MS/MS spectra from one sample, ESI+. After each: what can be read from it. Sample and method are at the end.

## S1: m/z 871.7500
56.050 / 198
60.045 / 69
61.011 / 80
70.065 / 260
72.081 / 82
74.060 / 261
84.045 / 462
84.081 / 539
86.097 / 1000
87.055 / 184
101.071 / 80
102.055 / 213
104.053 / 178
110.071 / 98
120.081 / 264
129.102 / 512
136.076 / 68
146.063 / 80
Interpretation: By mass alone: 136.076 C8H10NO+, 129.102 C6H13N2O+, 120.081 C8H10N+, 110.071 C5H8N3+, 102.055 C4H8NO2+, 101.071 C4H9N2O+, 87.055 C3H7N2O+, 86.097 C5H12N+, 84.081 C5H10N+, 84.045 C4H6NO+, 74.060 C3H8NO+, 72.081 C4H10N+, 70.065 C4H8N+, 60.045 C2H6NO+, 56.050 C3H6N+. Eluted at 4.1 min.

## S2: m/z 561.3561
58.951 / 31
62.044 / 36
70.954 / 33
82.070 / 38
126.022 / 1000 C2H8NO3S+
154.070 / 38
159.117 / 59 C12H15+
161.133 / 65 C12H17+
208.065 / 48 C7H14NO4S+
246.002 / 46
337.253 / 248 C16H37N2O3S+
355.264 / 161
390.743 / 46
462.269 / 269 C26H40NO4S+
463.266 / 57
480.277 / 428 C26H42NO5S+
481.279 / 50
492.406 / 65
Interpretation: Tentative composition C28H53N2O7S+. (p = 0.68). Eluted at 3.8 min.
Candidates for C28H49NO7S [M+NH4]+, with the chance of each: CCC1C(O)C2C3CCC(C(C)CCC(=O)NCCS(=O)(=O)O)C3(C)CC(O)C2C2(C)CCC(O)CC12, p=0.10 | COC1(OC)CCC2(C)C(CC(O)C3C2CCC2(C)C(C(C)CCC(=O)NCCS(=O)(=O)O)CCC32)C1 (in silico), p=0.06 | not listed, p=0.84

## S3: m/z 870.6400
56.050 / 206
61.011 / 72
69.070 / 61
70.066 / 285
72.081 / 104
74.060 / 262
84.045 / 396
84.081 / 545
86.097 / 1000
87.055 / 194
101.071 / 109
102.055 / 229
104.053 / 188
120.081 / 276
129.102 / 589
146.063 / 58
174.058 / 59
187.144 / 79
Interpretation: By mass alone: 129.102 C6H13N2O+, 120.081 C8H10N+, 102.055 C4H8NO2+, 101.071 C4H9N2O+, 87.055 C3H7N2O+, 86.097 C5H12N+, 84.081 C5H10N+, 84.045 C4H6NO+, 74.060 C3H8NO+, 72.081 C4H10N+, 70.066 C4H8N+, 69.070 C5H9+, 56.050 C3H6N+. Eluted at 4.1 min.

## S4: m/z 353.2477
81.070 / 77 C6H9+
93.070 / 77 C7H9+
95.086 / 91 C7H11+
107.086 / 62 C8H11+
121.101 / 61 C9H13+
123.081 / 100 C8H11O+
137.097 / 61 C9H13O+
145.102 / 73 C11H13+
157.101 / 81 C12H13+
177.127 / 71 C12H17O+
185.133 / 67 C14H17+
211.148 / 81 C16H19+
241.160 / 60 C17H21O+
243.174 / 68 C17H23O+
307.241 / 78
317.224 / 182
335.236 / 481
353.249 / 1000 C24H33O2+ precursor
Interpretation: The ion is C24H33O2+. (p = 0.98). Eluted at 4.0 min.

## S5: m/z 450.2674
93.070 / 109 C7H9+
95.086 / 116 C7H11+
107.085 / 115 C8H11+
119.086 / 106 C9H11+
126.022 / 694 C2H8NO3S+
133.101 / 140 C10H13+
135.117 / 510 C10H15+
147.117 / 697 C11H15+
149.133 / 374 C11H17+
161.133 / 1000 C12H17+
163.112 / 139 C11H15O+
175.148 / 104 C13H19+
177.128 / 305 C12H17O+
201.164 / 123 C15H21+
208.064 / 210 C7H14NO4S+
288.127 / 111 C13H22NO4S+
325.253 / 224 C23H33O+
450.268 / 515 C25H40NO4S+ precursor
Interpretation: Tentatively CC(CC(=O)NCCS(=O)(=O)O)C1CCC2C3C(O)CC4CC(O)CCC4(C)C3CCC12C or a related isomer (C25H43NO6S, [M+H-2H2O]+). Class: Steroids and steroid derivatives. (p = 0.68). Eluted at 3.7 min.

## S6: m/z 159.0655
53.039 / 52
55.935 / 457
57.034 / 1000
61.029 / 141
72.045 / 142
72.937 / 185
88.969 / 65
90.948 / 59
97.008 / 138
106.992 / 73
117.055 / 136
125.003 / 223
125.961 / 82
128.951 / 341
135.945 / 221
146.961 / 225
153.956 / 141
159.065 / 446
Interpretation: Tentative composition C7H11O4+. Eluted at 3.4 min.

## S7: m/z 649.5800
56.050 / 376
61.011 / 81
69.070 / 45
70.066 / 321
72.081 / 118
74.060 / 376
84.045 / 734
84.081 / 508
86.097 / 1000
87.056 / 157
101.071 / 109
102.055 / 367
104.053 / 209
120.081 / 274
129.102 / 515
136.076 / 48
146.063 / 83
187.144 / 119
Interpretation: By mass alone: 129.102 C6H13N2O+, 120.081 C8H10N+, 102.055 C4H8NO2+, 101.071 C4H9N2O+, 87.056 C3H7N2O+, 86.097 C5H12N+, 84.081 C5H10N+, 84.045 C4H6NO+, 74.060 C3H8NO+, 72.081 C4H10N+, 70.066 C4H8N+, 56.050 C3H6N+. Ranked ion formulas (unconfirmed): C40H78N2O2P+ 0.10. Eluted at 4.1 min.

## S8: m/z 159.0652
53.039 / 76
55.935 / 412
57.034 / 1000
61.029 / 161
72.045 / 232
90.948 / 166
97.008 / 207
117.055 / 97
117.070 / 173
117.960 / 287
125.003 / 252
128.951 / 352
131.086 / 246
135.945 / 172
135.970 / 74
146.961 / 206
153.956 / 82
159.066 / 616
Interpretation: Ion C7H11O4+, likely [M+H]+ of C7H10O4; structure open. Eluted at 3.9 min.

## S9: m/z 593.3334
285.159 / 65 C17H21N2O2+
343.166 / 368 C19H23N2O4+
344.172 / 1000 C19H24N2O4+•
345.175 / 112
468.249 / 70 C26H34N3O5+
593.335 / 181 C33H45N4O6+ precursor
Interpretation: Ion C33H45N4O6+, likely [M+H]+ of C33H44N4O6; structure open. Class: Tetrapyrroles and derivatives. (p = 0.74). Eluted at 3.9 min.
Candidates for C33H44N4O6 [M+H]+, with the chance of each: CCC1=C(C)C(Cc2[nH]c(C=C3N=C(CC4NC(=O)C(C)C4CC)C(C)=C3CCC(=O)O)c(CCC(=O)O)c2C)NC1=O (in silico), p=0.16 | not listed, p=0.84

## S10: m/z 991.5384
84.081 / 65 C5H10N+
86.097 / 49 C5H12N+
126.022 / 1000 C2H8NO3S+
129.103 / 45 C6H13N2O+
147.117 / 32
159.117 / 44 C12H15+
175.112 / 33
208.064 / 45 C7H14NO4S+
307.242 / 36
317.227 / 43
335.237 / 122
353.248 / 87
371.259 / 31
460.252 / 89 C26H38NO4S+
478.262 / 178 C26H40NO5S+
496.273 / 251 C26H42NO6S+
Interpretation: Tentative composition C52H83N2O12S2+. (p = 0.71). Eluted at 4.0 min.

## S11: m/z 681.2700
56.050 / 370 C3H6N+
61.011 / 168 C2H5S+
70.065 / 295 C4H8N+
72.081 / 128 C4H10N+
74.060 / 351 C3H8NO+
76.022 / 106 C2H6NS+
84.045 / 673 C4H6NO+
84.081 / 535 C5H10N+
86.097 / 1000 C5H12N+
87.055 / 169 C3H7N2O+
88.039 / 81 C3H6NO2+
101.071 / 111 C4H9N2O+
102.055 / 371 C4H8NO2+
104.053 / 215 C4H10NS+
120.081 / 275 C8H10N+
129.102 / 496 C6H13N2O+
146.064 / 78 C6H12NOS+
187.144 / 99 C9H19N2O2+
Interpretation: Tentative composition C27H50N2NaO12S2+. This ion alone may not settle the call. (p = 0.64). Eluted at 4.0 min.

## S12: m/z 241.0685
159.065 / 431 C7H11O4+
181.048 / 1000 C7H10NaO4+
241.069 / 621 C9H14NaO6+ precursor
Interpretation: [M+Na]+ of C9H14O6; best candidate, uncertain: triacetin, CC(=O)OCC(COC(C)=O)OC(C)=O. (p = 0.69). Eluted at 3.6 min.
Candidates for C9H14O6 [M+Na]+, with the chance of each: triacetin, CC(=O)OCC(COC(C)=O)OC(C)=O, p=0.69 | not listed, p=0.31

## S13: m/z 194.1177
58.066 / 190 C3H8N+
107.049 / 37 C7H7O+
135.044 / 648 C8H7O2+
194.118 / 1000 C11H16NO2+ precursor
Interpretation: [M]+ of C11H16NO2; best candidate, uncertain: (4-carboxyphenyl)methyl-trimethylazanium, C[N+](C)(C)Cc1ccc(C(=O)O)cc1. (p = 0.58). Eluted at 3.6 min.
Candidates for C11H16NO2 [M]+, with the chance of each: (4-carboxyphenyl)methyl-trimethylazanium, C[N+](C)(C)Cc1ccc(C(=O)O)cc1, p=0.58 | (3-carboxyphenyl)methyl-trimethylazanium, C[N+](C)(C)Cc1cccc(C(=O)O)c1, p=0.06 | not listed, p=0.36

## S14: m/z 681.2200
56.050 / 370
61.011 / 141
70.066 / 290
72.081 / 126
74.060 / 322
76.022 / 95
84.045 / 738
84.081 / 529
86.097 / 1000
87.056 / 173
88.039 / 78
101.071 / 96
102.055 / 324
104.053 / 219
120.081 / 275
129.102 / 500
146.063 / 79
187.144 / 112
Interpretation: By mass alone: 129.102 C6H13N2O+, 120.081 C8H10N+, 102.055 C4H8NO2+, 101.071 C4H9N2O+, 88.039 C3H6NO2+, 87.056 C3H7N2O+, 86.097 C5H12N+, 84.081 C5H10N+, 84.045 C4H6NO+, 74.060 C3H8NO+, 72.081 C4H10N+, 70.066 C4H8N+, 56.050 C3H6N+. Eluted at 4.1 min.

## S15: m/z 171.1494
55.055 / 77 C4H7+
72.045 / 754 C3H6NO+
83.086 / 179 C6H11+
89.071 / 1000 C3H9N2O+
107.950 / 31
125.961 / 34
130.966 / 93
148.977 / 185
171.149 / 905 C9H19N2O+ precursor
Interpretation: Ion C9H19N2O+, likely [M+H]+ of C9H18N2O; structure open. (p = 0.90). Eluted at 3.1 min.
Candidates for C9H18N2O [M+H]+, with the chance of each: 3-Cyclohexyl-1,1-dimethylurea, CN(C)C(=O)NC1CCCCC1, p=0.28 | not listed, p=0.72

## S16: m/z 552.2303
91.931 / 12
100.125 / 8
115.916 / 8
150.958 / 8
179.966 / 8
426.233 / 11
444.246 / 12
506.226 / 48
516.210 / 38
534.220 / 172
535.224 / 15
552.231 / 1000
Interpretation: Losses from the precursor: H2O to 534.220, 2 H2O to 516.210, CH2O2 to 506.226. Eluted at 4.0 min.

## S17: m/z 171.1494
55.055 / 80 C4H7+
72.045 / 626 C3H6NO+
83.086 / 162 C6H11+
89.071 / 913 C3H9N2O+
130.967 / 82
148.977 / 170
171.149 / 1000 C9H19N2O+ precursor
Interpretation: Ion C9H19N2O+, likely [M+H]+ of C9H18N2O; structure open. (p = 0.89). Eluted at 3.6 min.
Candidates for C9H18N2O [M+H]+, with the chance of each: 3-Cyclohexyl-1,1-dimethylurea, CN(C)C(=O)NC1CCCCC1, p=0.28 | not listed, p=0.72

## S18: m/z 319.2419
81.070 / 33 C6H9+
84.960 / 30
86.012 / 25
95.085 / 30 C7H11+
101.090 / 23
121.102 / 29 C9H13+
173.132 / 26 C13H17+
209.133 / 133 C16H17+
211.148 / 37 C16H19+
223.148 / 123 C17H19+
225.164 / 28 C17H21+
237.164 / 48 C18H21+
249.164 / 51 C19H21+
263.179 / 48
277.196 / 31
280.302 / 23
290.900 / 23
319.243 / 1000 C24H31+ precursor
Interpretation: Tentative composition C24H31+. (p = 0.69). Eluted at 3.7 min.

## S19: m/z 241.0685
64.956 / 42
88.876 / 41
120.909 / 44
159.065 / 314 C7H11O4+
181.047 / 1000 C7H10NaO4+
241.068 / 695 C9H14NaO6+ precursor
Interpretation: Tentatively triacetin, CC(=O)OCC(COC(C)=O)OC(C)=O or a related isomer (C9H14O6, [M+Na]+). (p = 0.55). Eluted at 3.1 min.
Candidates for C9H14O6 [M+Na]+, with the chance of each: triacetin, CC(=O)OCC(COC(C)=O)OC(C)=O, p=0.44 | dimethyl 3-acetyloxypentanedioate, COC(=O)CC(CC(=O)OC)OC(C)=O, p=0.06 | not listed, p=0.50

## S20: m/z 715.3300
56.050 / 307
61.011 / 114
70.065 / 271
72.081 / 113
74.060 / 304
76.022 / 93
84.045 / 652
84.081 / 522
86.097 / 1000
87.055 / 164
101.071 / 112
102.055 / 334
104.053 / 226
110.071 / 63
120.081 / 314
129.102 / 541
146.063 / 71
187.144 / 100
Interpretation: By mass alone: 129.102 C6H13N2O+, 120.081 C8H10N+, 110.071 C5H8N3+, 102.055 C4H8NO2+, 101.071 C4H9N2O+, 87.055 C3H7N2O+, 86.097 C5H12N+, 84.081 C5H10N+, 84.045 C4H6NO+, 74.060 C3H8NO+, 72.081 C4H10N+, 70.065 C4H8N+, 56.050 C3H6N+. Eluted at 4.1 min.

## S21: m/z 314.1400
75.928 / 68
103.899 / 72
119.086 / 83 C9H11+
126.022 / 142 C2H8NO3S+
146.041 / 72
147.117 / 1000 C11H15+
161.133 / 293 C12H17+
189.128 / 476 C13H17O+
217.149 / 69
Interpretation: Tentative composition C15H24NO4S+. (p = 0.69). Eluted at 3.9 min.

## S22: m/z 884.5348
85.065 / 41 C5H9O+
95.086 / 51 C7H11+
107.086 / 36
125.867 / 32
126.022 / 1000 C2H8NO3S+
157.102 / 40 C12H13+
159.117 / 143 C12H15+
161.133 / 56 C12H17+
175.113 / 55
208.064 / 39
227.144 / 49 C16H19O+
335.237 / 228
353.248 / 216
478.263 / 53 C26H40NO5S+
826.766 / 41
Interpretation: Ion C42H82N3O12S2+, likely [2M+NH4]+ of C21H39NO6S; structure open. This ion alone may not settle the call. (p = 0.78). Eluted at 4.0 min.

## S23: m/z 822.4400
56.050 / 232 C3H6N+
61.011 / 71
70.066 / 260 C4H8N+
72.081 / 111 C4H10N+
74.060 / 272 C3H8NO+
76.022 / 64
84.045 / 505 C4H6NO+
84.081 / 508 C5H10N+
86.097 / 1000 C5H12N+
87.055 / 187 C3H7N2O+
101.071 / 90 C4H9N2O+
102.055 / 268 C4H8NO2+
104.053 / 181
110.071 / 64 C5H8N3+
120.081 / 264 C8H10N+
129.102 / 514 C6H13N2O+
136.076 / 74 C8H10NO+
146.064 / 77
Interpretation: Tentative composition C42H60N7O10+. This ion alone may not settle the call. (p = 0.73). Eluted at 4.0 min.

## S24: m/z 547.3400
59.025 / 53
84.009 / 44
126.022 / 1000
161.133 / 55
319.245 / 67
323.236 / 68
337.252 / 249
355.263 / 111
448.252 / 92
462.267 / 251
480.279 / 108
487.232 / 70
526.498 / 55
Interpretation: Ranked ion formulas (unconfirmed): C27H51N2O7S+ 0.09. Eluted at 3.8 min.

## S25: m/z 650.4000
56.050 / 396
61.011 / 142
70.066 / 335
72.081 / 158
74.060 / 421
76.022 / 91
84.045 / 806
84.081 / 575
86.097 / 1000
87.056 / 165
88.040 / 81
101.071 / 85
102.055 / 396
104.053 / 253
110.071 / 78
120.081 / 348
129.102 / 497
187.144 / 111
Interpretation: By mass alone: 129.102 C6H13N2O+, 120.081 C8H10N+, 110.071 C5H8N3+, 102.055 C4H8NO2+, 101.071 C4H9N2O+, 88.040 C3H6NO2+, 87.056 C3H7N2O+, 86.097 C5H12N+, 84.081 C5H10N+, 84.045 C4H6NO+, 74.060 C3H8NO+, 72.081 C4H10N+, 70.066 C4H8N+. Eluted at 4.1 min.

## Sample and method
Organism: Mus musculus
MS platform: Q Exactive
Run details: method: reverse phase C18, positive ESI, Q Exactive; extract: methanol-water (1:1); material: gallbladder
Data set: ABX 3D Mouse Plates 1-16
